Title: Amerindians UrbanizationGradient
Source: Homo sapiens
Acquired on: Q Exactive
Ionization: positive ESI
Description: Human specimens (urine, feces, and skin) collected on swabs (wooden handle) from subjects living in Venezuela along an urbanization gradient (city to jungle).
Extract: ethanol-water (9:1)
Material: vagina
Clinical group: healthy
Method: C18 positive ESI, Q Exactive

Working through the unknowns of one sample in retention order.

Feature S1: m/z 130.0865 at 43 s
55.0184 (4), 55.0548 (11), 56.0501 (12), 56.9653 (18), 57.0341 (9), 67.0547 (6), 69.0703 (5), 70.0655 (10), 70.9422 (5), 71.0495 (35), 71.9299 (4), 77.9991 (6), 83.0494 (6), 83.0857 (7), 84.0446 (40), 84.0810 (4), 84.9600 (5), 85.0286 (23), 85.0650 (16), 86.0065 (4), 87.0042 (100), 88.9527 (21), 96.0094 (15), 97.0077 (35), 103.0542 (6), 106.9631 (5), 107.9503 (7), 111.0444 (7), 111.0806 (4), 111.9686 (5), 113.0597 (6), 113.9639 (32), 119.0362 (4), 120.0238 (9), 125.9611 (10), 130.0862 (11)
Composition C6H12NO2+; not identified further. Much of the strong signal is not assigned to this ion.

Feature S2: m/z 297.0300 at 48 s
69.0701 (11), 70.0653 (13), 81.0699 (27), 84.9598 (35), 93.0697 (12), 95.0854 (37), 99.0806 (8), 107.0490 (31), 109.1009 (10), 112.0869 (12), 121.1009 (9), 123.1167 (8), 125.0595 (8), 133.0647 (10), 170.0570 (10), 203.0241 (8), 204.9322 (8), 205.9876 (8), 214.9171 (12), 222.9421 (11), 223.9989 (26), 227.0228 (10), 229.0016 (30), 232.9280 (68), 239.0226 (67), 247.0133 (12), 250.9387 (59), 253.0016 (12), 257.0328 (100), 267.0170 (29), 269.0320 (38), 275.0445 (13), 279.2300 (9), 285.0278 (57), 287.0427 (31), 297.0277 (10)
Low-mass fragments fit 95.0854 C7H11+, 93.0697 C7H9+, 81.0699 C6H9+, 70.0653 C4H8N+, 69.0701 C5H9+.

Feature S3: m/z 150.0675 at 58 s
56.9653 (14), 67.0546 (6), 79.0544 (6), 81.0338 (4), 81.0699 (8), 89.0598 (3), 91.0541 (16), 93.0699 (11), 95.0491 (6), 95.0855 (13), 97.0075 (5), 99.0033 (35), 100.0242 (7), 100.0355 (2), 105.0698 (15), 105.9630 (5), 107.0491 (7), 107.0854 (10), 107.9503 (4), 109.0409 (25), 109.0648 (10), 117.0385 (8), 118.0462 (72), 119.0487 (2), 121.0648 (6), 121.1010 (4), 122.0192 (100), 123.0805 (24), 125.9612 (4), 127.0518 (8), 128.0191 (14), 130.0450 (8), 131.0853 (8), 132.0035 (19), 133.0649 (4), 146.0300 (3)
Low-mass fragments fit 105.0698 C8H9+, 93.0699 C7H9+, 91.0541 C7H7+, 81.0699 C6H9+, 79.0544 C6H7+, 67.0546 C5H7+.

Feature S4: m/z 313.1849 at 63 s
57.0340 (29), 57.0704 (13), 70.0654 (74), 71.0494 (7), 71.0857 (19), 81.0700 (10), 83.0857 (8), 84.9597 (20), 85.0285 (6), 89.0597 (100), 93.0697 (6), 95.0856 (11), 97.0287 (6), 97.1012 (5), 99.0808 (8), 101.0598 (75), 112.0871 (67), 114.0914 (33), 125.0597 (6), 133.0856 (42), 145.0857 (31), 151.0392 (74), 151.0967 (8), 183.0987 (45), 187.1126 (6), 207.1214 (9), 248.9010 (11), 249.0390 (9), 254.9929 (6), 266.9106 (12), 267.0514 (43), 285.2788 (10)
Low-mass fragments fit 101.0598 C5H9O2+, 99.0808 C6H11O+, 97.1012 C7H13+, 97.0287 C5H5O2+, 95.0856 C7H11+, 93.0697 C7H9+, 89.0597 C4H9O2+, 85.0285 C4H5O2+, 83.0857 C6H11+, 81.0700 C6H9+, 71.0857 C5H11+, 71.0494 C4H7O+, 70.0654 C4H8N+, 57.0704 C4H9+, 57.0340 C3H5O+.

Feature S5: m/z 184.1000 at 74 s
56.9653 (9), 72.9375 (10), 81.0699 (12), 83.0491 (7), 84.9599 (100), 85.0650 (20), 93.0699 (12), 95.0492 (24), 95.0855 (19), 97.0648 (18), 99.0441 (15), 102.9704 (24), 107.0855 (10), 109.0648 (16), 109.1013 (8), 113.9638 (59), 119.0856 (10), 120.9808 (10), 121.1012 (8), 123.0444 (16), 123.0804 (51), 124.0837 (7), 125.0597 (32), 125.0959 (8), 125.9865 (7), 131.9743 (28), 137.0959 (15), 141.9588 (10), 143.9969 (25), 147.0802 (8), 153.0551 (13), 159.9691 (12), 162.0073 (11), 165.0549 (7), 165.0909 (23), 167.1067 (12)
Low-mass fragments fit 109.1013 C8H13+, 107.0855 C8H11+.

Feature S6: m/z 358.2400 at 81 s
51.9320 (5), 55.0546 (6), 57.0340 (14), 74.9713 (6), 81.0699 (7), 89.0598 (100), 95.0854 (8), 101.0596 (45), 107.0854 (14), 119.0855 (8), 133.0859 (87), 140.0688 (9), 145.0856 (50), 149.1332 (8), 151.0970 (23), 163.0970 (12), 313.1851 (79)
Low-mass fragments fit 149.1332 C11H17+, 119.0855 C9H11+, 107.0854 C8H11+, 95.0854 C7H11+, 89.0598 C4H9O2+, 81.0699 C6H9+, 57.0340 C3H5O+, 55.0546 C4H7+.

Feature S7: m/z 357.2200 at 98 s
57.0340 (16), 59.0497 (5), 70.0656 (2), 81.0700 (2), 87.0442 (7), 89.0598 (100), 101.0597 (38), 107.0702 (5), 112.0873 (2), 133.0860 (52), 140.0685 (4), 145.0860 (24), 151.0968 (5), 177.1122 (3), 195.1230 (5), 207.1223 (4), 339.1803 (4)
Low-mass fragments fit 89.0598 C4H9O2+, 87.0442 C4H7O2+, 57.0340 C3H5O+.

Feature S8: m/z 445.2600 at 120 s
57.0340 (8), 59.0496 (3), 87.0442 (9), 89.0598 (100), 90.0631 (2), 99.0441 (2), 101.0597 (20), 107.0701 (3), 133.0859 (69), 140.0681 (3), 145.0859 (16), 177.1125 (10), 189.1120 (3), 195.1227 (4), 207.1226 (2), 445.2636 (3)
Low-mass fragments fit 89.0598 C4H9O2+, 87.0442 C4H7O2+, 57.0340 C3H5O+. Ranked ion formulas (unconfirmed): C26H37O6+, score 0.23.

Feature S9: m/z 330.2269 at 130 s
76.0760 (9, C3H10NO+), 81.0701 (12, C6H9+), 85.0286 (7, C4H5O2+), 93.0699 (6, C7H9+), 95.0492 (5, C6H7O+), 95.0856 (8, C7H11+), 97.0646 (3), 99.0443 (14, C5H7O2+), 102.0914 (7, C5H12NO+), 107.0492 (37, C7H7O+), 107.0855 (3), 109.0647 (6, C7H9O+), 111.0807 (5, C7H11O+), 115.0391 (7, C5H7O3+), 116.1070 (100, C6H14NO+), 119.0861 (3), 123.0806 (7), 123.1169 (28, C9H15+), 125.0596 (6, C7H9O2+), 125.0962 (7), 127.1117 (6, C8H15O+), 137.0599 (7, C8H9O2+), 137.0962 (3), 142.1223 (5, C8H16NO+), 149.0962 (9, C10H13O+), 153.0915 (3), 173.0600 (10, C11H9O2+), 184.0568 (6), 189.1275 (5), 209.1175 (9), 231.1383 (7, C15H19O2+ (loss of C2H13NO3)), 249.1488 (8, C15H21O3+ (loss of C2H11NO2)), 267.1583 (6, C15H23O4+ (loss of C2H9NO)), 269.1368 (11), 270.1387 (5), 330.2288 (46, C17H32NO5+ (precursor))
Tentative composition C17H32NO5+. Estimated probability 0.81.

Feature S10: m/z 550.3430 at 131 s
57.0340 (4, C3H5O+), 87.0442 (11, C4H7O2+), 89.0598 (100, C4H9O2+), 99.0440 (2), 101.0597 (13, C5H9O2+), 107.0703 (3), 131.0704 (2), 133.0859 (81), 145.0859 (14, C7H13O3+), 177.1122 (17, C8H17O4+), 189.1120 (5, C9H17O4+), 195.1225 (4), 215.1278 (2), 239.1487 (3), 447.3466 (2), 533.3169 (6, C23H49O13+ (loss of NH3))
Tentatively OCCOCCOCCOCC(COCCOCCO)(COCCOCCO)COCCOCCO or a related isomer (C23H48O13, [M+NH4]+). Estimated probability 0.52.

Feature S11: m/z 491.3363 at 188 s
95.0854 (38, C7H11+), 107.0856 (47, C8H11+), 111.0805 (27, C7H11O+), 119.0855 (40, C9H11+), 121.0647 (40, C8H9O+), 121.1014 (33), 123.0803 (32), 125.0961 (26), 133.1012 (48), 135.0804 (35, C9H11O+), 137.0959 (25, C9H13O+), 145.1012 (39, C11H13+), 147.0805 (30, C10H11O+), 147.1170 (46, C11H15+), 149.0962 (37, C10H13O+), 159.1166 (38, C12H15+), 161.0959 (86, C11H13O+), 161.1327 (32, C12H17+), 163.1119 (30, C11H15O+), 173.1321 (33, C13H17+), 175.1117 (43, C12H15O+), 177.1270 (26, C12H17O+), 187.1121 (26, C13H15O+), 189.1275 (64, C13H17O+), 193.1222 (30, C12H17O2+), 201.1270 (47, C14H17O+), 203.1430 (40, C14H19O+), 215.1440 (36, C15H19O+), 219.1391 (28, C14H19O2+), 231.1750 (25, C16H23O+), 379.2630 (33, C26H35O2+), 407.2948 (55, C28H39O2+ (loss of CH8O4)), 419.2937 (50, C29H39O2+ (loss of H8O4)), 425.3046 (100, C28H41O3+ (loss of CH6O3)), 437.3059 (59, C29H41O3+ (loss of 3 H2O)), 455.3161 (41, C29H43O4+ (loss of 2 H2O))
Ion C29H47O6+, likely [M+H]+ of C29H46O6; structure open. Estimated probability 0.86.

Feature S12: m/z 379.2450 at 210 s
59.0496 (21, C3H7O+), 71.0495 (31, C4H7O+), 81.0701 (29, C6H9+), 85.0650 (20, C5H9O+), 93.0699 (43, C7H9+), 95.0856 (52, C7H11+), 99.0441 (38, C5H7O2+), 99.0804 (23, C6H11O+), 105.0699 (20, C8H9+), 107.0856 (45, C8H11+), 109.0648 (34, C7H9O+), 109.1013 (28, C8H13+), 111.0804 (19, C7H11O+), 119.0854 (30, C9H11+), 121.1013 (34), 123.0805 (30), 125.0961 (75), 127.0753 (21, C7H11O2+), 127.1116 (43, C8H15O+), 133.1011 (27), 135.0804 (32, C9H11O+), 135.1165 (18, C10H15+), 137.0959 (18, C9H13O+), 141.0907 (17, C8H13O2+), 143.1065 (23, C8H15O2+), 145.1012 (19, C11H13+), 147.1168 (35, C11H15+), 149.0961 (37, C10H13O+), 151.1120 (19, C10H15O+), 153.0913 (19, C9H13O2+), 155.1069 (23, C9H15O2+), 159.1170 (24, C12H15+), 167.1069 (21, C10H15O2+), 173.1325 (23, C13H17+), 175.1481 (18, C13H19+), 379.2466 (100, C22H35O5+ (precursor))
Ion C22H35O5+, likely [M+H]+ of C22H34O5; structure open. Estimated probability 0.79.

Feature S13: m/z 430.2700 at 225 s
71.0495 (27, C4H7O+), 81.0700 (29, C6H9+), 83.0493 (15, C5H7O+), 85.0650 (18, C5H9O+), 93.0700 (25, C7H9+), 95.0856 (31, C7H11+), 97.1012 (35, C7H13+), 99.0441 (40, C5H7O2+), 105.0700 (15, C8H9+), 107.0855 (42, C8H11+), 109.0648 (22, C7H9O+), 109.1011 (27, C8H13+), 119.0857 (19, C9H11+), 121.1013 (15), 123.0805 (65), 125.0961 (84), 127.0752 (25, C7H11O2+), 127.1118 (37, C8H15O+), 133.1013 (15), 141.0911 (17, C8H13O2+), 143.1067 (41, C8H15O2+), 147.1167 (15, C11H15+), 151.0753 (20, C9H11O2+), 151.1118 (20, C10H15O+), 153.0912 (23, C9H13O2+), 155.1066 (35, C9H15O2+), 189.1122 (32, C9H17O4+), 209.1173 (19, C12H17O3+), 209.1533 (16, C13H21O2+), 211.1330 (18, C12H19O3+), 227.1279 (100, C12H19O4+), 245.1370 (16), 359.2605 (15), 377.2325 (30, C20H31N3O4+•), 395.2403 (15), 413.2144 (25)
Tentative composition C24H36N3O4+. This scan alone may not settle the call. Estimated probability 0.58.

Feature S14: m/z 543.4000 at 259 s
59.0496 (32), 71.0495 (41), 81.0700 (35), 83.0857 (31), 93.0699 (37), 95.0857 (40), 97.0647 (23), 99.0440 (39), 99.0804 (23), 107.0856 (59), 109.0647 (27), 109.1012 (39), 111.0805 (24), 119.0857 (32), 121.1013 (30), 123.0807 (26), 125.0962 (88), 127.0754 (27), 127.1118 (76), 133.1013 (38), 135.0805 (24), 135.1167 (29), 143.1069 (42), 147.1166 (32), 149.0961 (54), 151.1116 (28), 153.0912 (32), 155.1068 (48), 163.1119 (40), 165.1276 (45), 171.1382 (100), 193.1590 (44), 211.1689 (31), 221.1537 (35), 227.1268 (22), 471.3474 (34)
Low-mass fragments fit 171.1382 C10H19O2+, 165.1276 C11H17O+, 163.1119 C11H15O+, 155.1068 C9H15O2+, 147.1166 C11H15+, 143.1069 C8H15O2+, 135.1167 C10H15+, 127.1118 C8H15O+, 119.0857 C9H11+, 111.0805 C7H11O+, 109.1012 C8H13+, 107.0856 C8H11+, 95.0857 C7H11+, 93.0699 C7H9+, 83.0857 C6H11+, 81.0700 C6H9+, 71.0495 C4H7O+, 59.0496 C3H7O+. Ranked ion formulas (unconfirmed): C29H55N2O7+, score 0.38.

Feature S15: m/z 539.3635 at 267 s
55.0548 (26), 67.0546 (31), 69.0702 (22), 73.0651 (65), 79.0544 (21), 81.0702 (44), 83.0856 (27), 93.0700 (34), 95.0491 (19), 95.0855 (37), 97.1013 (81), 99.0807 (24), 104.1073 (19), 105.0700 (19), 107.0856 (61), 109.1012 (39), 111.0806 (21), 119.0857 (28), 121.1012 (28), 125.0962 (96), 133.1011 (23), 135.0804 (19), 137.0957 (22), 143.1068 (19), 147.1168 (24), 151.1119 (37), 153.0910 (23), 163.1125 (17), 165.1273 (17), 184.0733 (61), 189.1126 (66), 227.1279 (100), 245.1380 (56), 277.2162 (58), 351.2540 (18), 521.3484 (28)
Low-mass fragments fit 163.1125 C11H15O+, 151.1119 C10H15O+, 147.1168 C11H15+, 143.1068 C8H15O2+, 119.0857 C9H11+, 111.0806 C7H11O+, 109.1012 C8H13+, 107.0856 C8H11+, 105.0700 C8H9+, 104.1073 C5H14NO+, 99.0807 C6H11O+, 97.1013 C7H13+, 95.0855 C7H11+, 93.0700 C7H9+, 83.0856 C6H11+, 81.0702 C6H9+, 79.0544 C6H7+, 73.0651 C4H9O+, 69.0702 C5H9+, 67.0546 C5H7+, 55.0548 C4H7+.

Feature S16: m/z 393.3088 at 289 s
57.0704 (3, C4H9+), 69.0702 (2, C5H9+), 71.0860 (4, C5H11+), 81.0702 (5, C6H9+), 83.0856 (3, C6H11+), 85.1012 (2, C6H13+), 93.0697 (3, C7H9+), 95.0858 (6, C7H11+), 97.1015 (4, C7H13+), 99.0442 (3, C5H7O2+), 99.0803 (2), 107.0856 (4, C8H11+), 109.1014 (4, C8H13+), 119.0856 (3, C9H11+), 123.0804 (3), 125.0963 (7), 126.0526 (60, C4H9NNaO2+), 127.1118 (2, C8H15O+), 133.1012 (2), 145.1012 (3, C11H13+), 147.1168 (2, C11H15+), 149.0235 (5), 150.0270 (4), 187.1330 (8, C10H19O3+), 189.1122 (2), 227.1273 (3), 245.1391 (3), 268.2634 (26, C17H34NO+), 269.2668 (3), 290.2451 (43, C17H33NNaO+), 291.2484 (3), 335.3031 (53, C19H40N2NaO+ (loss of C2H2O2)), 336.3063 (4), 353.2006 (5), 371.2117 (3), 393.3089 (100, C21H42N2NaO3+ (precursor))
Tentatively Myristamidopropyl betaine, CCCCCCCCCCCCCC(=O)NCCC[N+](C)(C)CC(=O)[O-] or a related isomer (C21H42N2O3, [M+Na]+). Likely class: Carboxylic acids and derivatives. Estimated probability 0.70.
Structure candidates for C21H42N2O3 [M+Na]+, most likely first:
- Myristamidopropyl betaine, CCCCCCCCCCCCCC(=O)NCCC[N+](C)(C)CC(=O)[O-] 0.70
- something else 0.30
